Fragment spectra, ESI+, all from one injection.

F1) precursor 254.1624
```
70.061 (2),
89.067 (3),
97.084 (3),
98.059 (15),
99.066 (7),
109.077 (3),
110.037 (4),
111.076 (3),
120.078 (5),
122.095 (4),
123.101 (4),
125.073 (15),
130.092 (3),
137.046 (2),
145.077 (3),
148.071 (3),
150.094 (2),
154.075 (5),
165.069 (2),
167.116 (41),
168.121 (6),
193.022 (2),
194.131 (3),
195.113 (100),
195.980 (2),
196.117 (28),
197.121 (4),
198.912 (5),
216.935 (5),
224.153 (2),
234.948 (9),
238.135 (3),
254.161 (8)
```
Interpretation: Main product ions: 195.113 C10H15N2O2+, 120.078 C3H10N3O2+, 98.059 C5H8NO+. Tentatively Verpacamide A, NC(N)=NCCCC1NC(=O)C2CCCN2C1=O or a related isomer (C11H19N5O2, [M+H]+). Likely class: Carboxylic acids and derivatives. (p = 0.65). Retention 0.6 min.
Ranked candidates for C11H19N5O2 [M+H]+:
Verpacamide A, NC(N)=NCCCC1NC(=O)C2CCCN2C1=O 65%
other 35%

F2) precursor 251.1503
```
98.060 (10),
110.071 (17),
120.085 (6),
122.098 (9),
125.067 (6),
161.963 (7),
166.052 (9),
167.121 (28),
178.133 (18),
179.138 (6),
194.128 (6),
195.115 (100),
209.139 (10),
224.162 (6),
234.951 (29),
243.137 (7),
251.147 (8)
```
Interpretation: Neutral losses: C2H2O to 209.139. C12H19N4O2+; most likely C12H18N4O2 as [M+H]+. No structure assigned. A better scan would help confirm this. (p = 0.73). Retention 0.7 min.
Ranked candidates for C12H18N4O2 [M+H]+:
Cyclo(histidyl-leucyl), CC(C)CC1NC(=O)C(Cc2cnc[nH]2)NC1=O 30%
other 70%

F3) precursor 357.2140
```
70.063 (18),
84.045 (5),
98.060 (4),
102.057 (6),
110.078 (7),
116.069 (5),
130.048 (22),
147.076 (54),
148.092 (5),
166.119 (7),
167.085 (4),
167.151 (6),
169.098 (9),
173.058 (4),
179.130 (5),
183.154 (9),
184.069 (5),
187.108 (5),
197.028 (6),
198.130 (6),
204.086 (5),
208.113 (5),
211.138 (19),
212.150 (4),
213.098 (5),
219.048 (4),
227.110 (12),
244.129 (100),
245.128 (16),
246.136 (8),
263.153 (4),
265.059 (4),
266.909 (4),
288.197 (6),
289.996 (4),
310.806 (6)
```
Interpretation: Main product ions: 244.129 C10H18N3O4+, 211.138 C6H19N4O4+, 147.076 C5H11N2O3+. Tentative composition C16H29N4O5+. (p = 0.58). Retention 1.7 min.
Ranked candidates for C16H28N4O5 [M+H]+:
Ile-Pro-Gln, CCC(C)C(N)C(=O)N1CCCC1C(=O)NC(CCC(N)=O)C(=O)O 21%
Leu-Pro-Gln, CC(C)CC(N)C(=O)N1CCCC1C(=O)NC(CCC(N)=O)C(=O)O 7%
other 72%

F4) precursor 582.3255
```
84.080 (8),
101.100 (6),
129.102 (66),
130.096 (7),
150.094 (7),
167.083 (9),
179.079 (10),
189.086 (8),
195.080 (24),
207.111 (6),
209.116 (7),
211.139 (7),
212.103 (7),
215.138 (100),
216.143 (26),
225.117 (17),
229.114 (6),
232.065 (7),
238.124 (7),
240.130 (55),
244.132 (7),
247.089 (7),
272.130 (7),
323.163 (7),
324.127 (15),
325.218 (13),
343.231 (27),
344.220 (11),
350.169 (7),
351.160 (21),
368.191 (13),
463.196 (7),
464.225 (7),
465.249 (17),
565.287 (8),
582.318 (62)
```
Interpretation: C26H44N7O8+; most likely C26H43N7O8 as [M+H]+. No structure assigned. A better scan would help confirm this. (p = 0.89). Retention 1.8 min.

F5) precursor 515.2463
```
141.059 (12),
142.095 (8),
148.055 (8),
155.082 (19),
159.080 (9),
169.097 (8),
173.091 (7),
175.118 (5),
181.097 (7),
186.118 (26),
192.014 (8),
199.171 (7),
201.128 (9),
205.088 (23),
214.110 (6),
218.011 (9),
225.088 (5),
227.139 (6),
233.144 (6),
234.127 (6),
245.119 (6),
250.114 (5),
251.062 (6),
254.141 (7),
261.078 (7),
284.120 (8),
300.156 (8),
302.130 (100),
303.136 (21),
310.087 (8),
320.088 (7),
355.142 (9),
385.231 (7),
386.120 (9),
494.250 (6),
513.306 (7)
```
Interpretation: C21H35N6O9+; most likely C21H34N6O9 as [M+H]+. No structure assigned. A better scan would help confirm this. (p = 0.77). Retention 1.8 min.
Ranked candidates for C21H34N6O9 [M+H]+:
CC(C)C(NC(=O)C(N)CC(N)=O)C(=O)N1CCCC1C(=O)NCC(=O)NC(CCC(=O)O)C(=O)O (in silico) 15%
other 85%

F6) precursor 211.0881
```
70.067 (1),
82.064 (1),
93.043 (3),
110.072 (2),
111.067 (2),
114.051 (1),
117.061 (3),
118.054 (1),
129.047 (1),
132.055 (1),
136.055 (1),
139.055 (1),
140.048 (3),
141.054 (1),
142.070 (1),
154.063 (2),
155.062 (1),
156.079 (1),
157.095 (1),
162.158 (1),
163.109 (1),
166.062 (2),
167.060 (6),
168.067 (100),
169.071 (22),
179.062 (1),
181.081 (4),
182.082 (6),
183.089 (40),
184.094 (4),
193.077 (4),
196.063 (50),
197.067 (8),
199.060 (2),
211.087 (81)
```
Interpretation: Peaks explained: 193.077 C13H9N2+, 167.060 C11H7N2+. [M+H]+ of C13H10N2O, probably Pyocyanin, C[n+]1c2ccccc2nc2c([O-])cccc21. Likely class: Diazanaphthalenes. (p = 0.89). Retention 1.9 min.
Ranked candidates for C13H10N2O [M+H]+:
Pyocyanin, C[n+]1c2ccccc2nc2c([O-])cccc21 89%
other 11%

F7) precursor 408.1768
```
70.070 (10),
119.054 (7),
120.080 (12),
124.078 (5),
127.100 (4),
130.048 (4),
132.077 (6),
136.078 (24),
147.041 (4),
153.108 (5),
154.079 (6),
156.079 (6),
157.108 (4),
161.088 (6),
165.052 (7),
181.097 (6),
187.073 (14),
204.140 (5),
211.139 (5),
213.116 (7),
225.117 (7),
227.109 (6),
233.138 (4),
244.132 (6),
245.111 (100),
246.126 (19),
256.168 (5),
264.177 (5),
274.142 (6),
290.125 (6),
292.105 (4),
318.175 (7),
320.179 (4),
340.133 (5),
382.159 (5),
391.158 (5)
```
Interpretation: Neutral losses: C6H10O5 to 246.126. Main product ions: 245.111 C10H17N2O5+, 136.078 C8H10NO+. Tentative composition C19H26N3O7+. (p = 0.58). Retention 1.9 min.
Ranked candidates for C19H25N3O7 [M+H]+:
Tyr-Pro-Glu, NC(Cc1ccc(O)cc1)C(=O)N1CCCC1C(=O)NC(CCC(=O)O)C(=O)O 21%
Tyr-Glu-Pro, NC(Cc1ccc(O)cc1)C(=O)NC(CCC(=O)O)C(=O)N1CCCC1C(=O)O 5%
other 74%

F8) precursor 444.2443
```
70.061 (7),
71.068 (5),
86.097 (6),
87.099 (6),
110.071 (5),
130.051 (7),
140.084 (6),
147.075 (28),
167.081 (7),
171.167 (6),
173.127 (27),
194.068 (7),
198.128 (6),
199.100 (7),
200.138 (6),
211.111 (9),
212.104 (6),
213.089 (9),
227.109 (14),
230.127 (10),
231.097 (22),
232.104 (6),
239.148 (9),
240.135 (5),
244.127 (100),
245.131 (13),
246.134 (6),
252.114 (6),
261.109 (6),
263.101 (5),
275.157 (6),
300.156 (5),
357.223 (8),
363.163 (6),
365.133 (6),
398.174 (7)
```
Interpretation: C19H34N5O7+; most likely C19H33N5O7 as [M+H]+. No structure assigned. A better scan would help confirm this. (p = 0.83). Retention 2.0 min.

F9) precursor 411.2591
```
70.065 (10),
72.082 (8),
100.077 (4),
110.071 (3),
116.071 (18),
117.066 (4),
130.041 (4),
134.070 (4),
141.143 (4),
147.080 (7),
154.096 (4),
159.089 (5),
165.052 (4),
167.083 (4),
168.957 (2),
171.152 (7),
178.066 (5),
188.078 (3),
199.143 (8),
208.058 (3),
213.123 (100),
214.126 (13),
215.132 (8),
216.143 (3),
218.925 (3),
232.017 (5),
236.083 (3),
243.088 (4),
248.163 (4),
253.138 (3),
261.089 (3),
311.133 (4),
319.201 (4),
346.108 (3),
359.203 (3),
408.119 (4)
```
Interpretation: Tentatively CC(C)C(N)C(=O)NC(C(=O)N1CCCC1C(=O)N1CCCC1C(=O)O)C(C)C or a related isomer (C20H34N4O5, [M+H]+). Likely class: Polypeptides. A better scan would help confirm this. (p = 0.59). Retention 2.0 min.
Ranked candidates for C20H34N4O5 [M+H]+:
CC(C)C(N)C(=O)NC(C(=O)N1CCCC1C(=O)N1CCCC1C(=O)O)C(C)C 59%
other 41%

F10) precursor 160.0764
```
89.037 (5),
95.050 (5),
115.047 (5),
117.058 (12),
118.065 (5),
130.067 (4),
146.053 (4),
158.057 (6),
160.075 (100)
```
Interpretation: Neutral losses: CH2O to 130.067, C2H2O to 118.065. C10H10NO+; most likely C10H9NO as [M+H]+. No structure assigned. (p = 0.87). Retention 2.1 min.
Ranked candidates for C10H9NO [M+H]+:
5,6-dihydrocyclohepta[c]pyridin-7-one, O=C1C=Cc2cnccc2CC1 12%
5,6-dihydro-1H-cyclopenta[e]pyrrolizin-7-one, O=C1CCn2c1cc1c2C=CC1 3%
other 85%

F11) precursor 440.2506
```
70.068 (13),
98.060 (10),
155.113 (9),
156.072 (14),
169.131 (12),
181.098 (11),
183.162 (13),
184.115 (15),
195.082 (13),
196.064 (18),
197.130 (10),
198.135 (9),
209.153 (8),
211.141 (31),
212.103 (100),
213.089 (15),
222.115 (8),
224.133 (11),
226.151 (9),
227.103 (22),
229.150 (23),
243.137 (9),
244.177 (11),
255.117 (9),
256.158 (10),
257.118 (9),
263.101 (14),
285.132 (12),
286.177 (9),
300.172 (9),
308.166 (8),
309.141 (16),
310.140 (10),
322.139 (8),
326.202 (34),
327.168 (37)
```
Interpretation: C20H34N5O6+; most likely C20H33N5O6 as [M+H]+. No structure assigned. A better scan would help confirm this. (p = 0.90). Retention 2.1 min.
Ranked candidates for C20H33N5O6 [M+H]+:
CCC(C)C(N)C(=O)N1CCCC1C(=O)NC(CC(N)=O)C(=O)N1CCCC1C(=O)O (in silico) 5%
CC(C)CC(N)C(=O)N1CCCC1C(=O)NC(CC(N)=O)C(=O)N1CCCC1C(=O)O (in silico) 5%
other 90%

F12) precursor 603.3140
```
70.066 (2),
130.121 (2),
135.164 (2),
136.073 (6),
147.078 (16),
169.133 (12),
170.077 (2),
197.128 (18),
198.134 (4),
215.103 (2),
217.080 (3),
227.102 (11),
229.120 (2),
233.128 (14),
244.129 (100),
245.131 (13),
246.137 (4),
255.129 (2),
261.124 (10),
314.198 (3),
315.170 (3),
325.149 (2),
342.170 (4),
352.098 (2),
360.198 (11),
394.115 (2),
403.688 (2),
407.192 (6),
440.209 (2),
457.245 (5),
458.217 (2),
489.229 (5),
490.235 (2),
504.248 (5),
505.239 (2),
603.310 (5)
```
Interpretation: Assigned ions: 244.129 C10H18N3O4+, 197.128 C10H17N2O2+, 147.078 C5H11N2O3+. Likely CC(C)C(N)C(=O)N1CCCC1C(=O)NC(Cc1ccc(O)cc1)C(=O)N1CCCC1C(=O)NC(CCC(N)=O)C(=O)O or a close isomer (C29H42N6O8, [M+H]+). (p = 0.76). Retention 2.1 min.
Ranked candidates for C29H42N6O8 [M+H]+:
CC(C)C(N)C(=O)N1CCCC1C(=O)NC(Cc1ccc(O)cc1)C(=O)N1CCCC1C(=O)NC(CCC(N)=O)C(=O)O 76%
other 24%

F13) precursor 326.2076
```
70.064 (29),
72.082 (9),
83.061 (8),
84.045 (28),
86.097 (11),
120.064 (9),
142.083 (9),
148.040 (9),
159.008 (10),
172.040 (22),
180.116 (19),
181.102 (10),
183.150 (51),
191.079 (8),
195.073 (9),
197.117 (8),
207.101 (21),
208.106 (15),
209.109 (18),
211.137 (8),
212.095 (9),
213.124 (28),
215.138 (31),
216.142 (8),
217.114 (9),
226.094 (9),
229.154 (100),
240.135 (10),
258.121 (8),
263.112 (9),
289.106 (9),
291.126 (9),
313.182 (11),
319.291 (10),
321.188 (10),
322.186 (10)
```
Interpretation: C16H28N3O4+; most likely C16H27N3O4 as [M+H]+. No structure assigned. A better scan would help confirm this. (p = 0.72). Retention 2.2 min.
Ranked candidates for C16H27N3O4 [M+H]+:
Ile-Pro-Pro, CCC(C)C(N)C(=O)N1CCCC1C(=O)N1CCCC1C(=O)O 29%
Leu-Pro-Pro, CC(C)CC(N)C(=O)N1CCCC1C(=O)N1CCCC1C(=O)O 27%
other 44%

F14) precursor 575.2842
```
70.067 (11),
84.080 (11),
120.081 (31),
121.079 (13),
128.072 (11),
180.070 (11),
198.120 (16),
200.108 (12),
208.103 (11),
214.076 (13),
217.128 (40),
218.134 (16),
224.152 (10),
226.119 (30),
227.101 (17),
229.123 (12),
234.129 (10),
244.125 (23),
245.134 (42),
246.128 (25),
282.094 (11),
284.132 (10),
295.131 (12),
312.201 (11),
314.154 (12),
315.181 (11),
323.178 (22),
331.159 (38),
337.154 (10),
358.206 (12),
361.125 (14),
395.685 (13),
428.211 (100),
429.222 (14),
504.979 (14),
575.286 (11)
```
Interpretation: Neutral losses: C6H10O4 to 429.222. Likely NC(=O)CCC(NC(=O)C1CCCN1C(=O)C1CCCN1C(=O)C(N)Cc1ccccc1)C(=O)NC(CO)C(=O)O or a close isomer (C27H38N6O8, [M+H]+). Likely class: Polypeptides. A better scan would help confirm this. (p = 0.71). Retention 2.2 min.
Ranked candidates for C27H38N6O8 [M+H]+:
NC(=O)CCC(NC(=O)C1CCCN1C(=O)C1CCCN1C(=O)C(N)Cc1ccccc1)C(=O)NC(CO)C(=O)O 71%
other 29%

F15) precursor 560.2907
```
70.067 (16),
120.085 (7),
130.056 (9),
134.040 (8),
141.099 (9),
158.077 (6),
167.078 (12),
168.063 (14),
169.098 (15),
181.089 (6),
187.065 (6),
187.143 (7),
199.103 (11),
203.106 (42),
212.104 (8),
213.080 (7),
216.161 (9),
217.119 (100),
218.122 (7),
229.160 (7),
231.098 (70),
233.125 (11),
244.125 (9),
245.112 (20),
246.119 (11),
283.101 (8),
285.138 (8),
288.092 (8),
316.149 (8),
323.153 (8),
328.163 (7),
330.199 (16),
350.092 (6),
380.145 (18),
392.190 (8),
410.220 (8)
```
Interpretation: C24H42N5O10+; most likely C24H41N5O10 as [M+H]+. No structure assigned. Likely class: Polypeptides. A better scan would help confirm this. (p = 0.92). Retention 2.2 min.
Ranked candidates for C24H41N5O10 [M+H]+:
CCC(C)C(NC(=O)C(CCC(=O)O)NC(=O)C(N)C(C)O)C(=O)N1CCCC1C(=O)NC(C(=O)O)C(C)O (in silico) 11%
CC(C)CC(NC(=O)C(CCC(=O)O)NC(=O)C(N)C(C)O)C(=O)N1CCCC1C(=O)NC(C(=O)O)C(C)O (in silico) 7%
other 82%

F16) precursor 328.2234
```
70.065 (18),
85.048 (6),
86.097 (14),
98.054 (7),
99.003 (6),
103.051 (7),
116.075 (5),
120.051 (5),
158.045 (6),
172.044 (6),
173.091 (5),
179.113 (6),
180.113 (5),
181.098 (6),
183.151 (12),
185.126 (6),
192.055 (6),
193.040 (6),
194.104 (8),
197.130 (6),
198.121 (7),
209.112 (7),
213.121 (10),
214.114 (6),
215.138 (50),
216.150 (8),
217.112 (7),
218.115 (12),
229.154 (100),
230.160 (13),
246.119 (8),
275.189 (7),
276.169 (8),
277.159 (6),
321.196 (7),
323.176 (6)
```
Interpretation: Fragment formulas: 229.154 C11H21N2O3+, 215.138 C10H19N2O3+, 70.065 C4H8N+. C16H30N3O4+; most likely C16H29N3O4 as [M+H]+. No structure assigned. (p = 0.70). Retention 2.2 min.
Ranked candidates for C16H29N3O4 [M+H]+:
Diprotin B, CC(C)CC(NC(=O)C1CCCN1C(=O)C(N)C(C)C)C(=O)O 15%
CCC(C)C(NC(=O)C1CCCN1C(=O)C(N)C(C)C)C(=O)O 14%
Ile-Pro-Val, CCC(C)C(N)C(=O)N1CCCC1C(=O)NC(C(=O)O)C(C)C 12%
other 59%

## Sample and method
Organism: Pseudomonas aeruginosa
Mass spectrometer: microTOF LC
Preparation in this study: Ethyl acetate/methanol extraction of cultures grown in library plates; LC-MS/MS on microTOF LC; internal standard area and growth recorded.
Extract: ethyl acetate/methanol
Strain: PA14
Genotype: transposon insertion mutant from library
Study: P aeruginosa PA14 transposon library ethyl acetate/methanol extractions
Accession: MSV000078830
